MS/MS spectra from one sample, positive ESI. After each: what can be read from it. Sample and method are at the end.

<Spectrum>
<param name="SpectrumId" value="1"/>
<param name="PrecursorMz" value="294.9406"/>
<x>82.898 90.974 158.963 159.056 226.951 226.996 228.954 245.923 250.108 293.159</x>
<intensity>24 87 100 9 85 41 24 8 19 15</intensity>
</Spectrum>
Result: Reads as salt cluster ion (C4H4O8Na5+). This scan alone may not settle the call. (p = 0.94). Observed at 9.7 min.

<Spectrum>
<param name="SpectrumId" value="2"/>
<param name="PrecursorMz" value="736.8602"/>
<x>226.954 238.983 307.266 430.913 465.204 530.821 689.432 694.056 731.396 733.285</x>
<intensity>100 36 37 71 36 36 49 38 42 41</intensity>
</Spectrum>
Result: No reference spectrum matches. No confident formula. Observed at 9.7 min.

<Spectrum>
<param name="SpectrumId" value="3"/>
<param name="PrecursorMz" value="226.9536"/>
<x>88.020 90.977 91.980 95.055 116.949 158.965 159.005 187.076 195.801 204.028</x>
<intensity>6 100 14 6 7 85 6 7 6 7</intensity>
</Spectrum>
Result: Reads as inorganic or metal-containing ion. (p = 0.80). Observed at 9.7 min.

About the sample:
Sample origin: Homo sapiens
Instrument: maXis
This injection: extract: ethanol-water (1:1); method: C18 reverse phase, ESI positive, maXis; material: hand skin swab; clinical group: healthy
Project: Trace detection of skin molecules on objects Volunteers 1-11 MS/MS Data
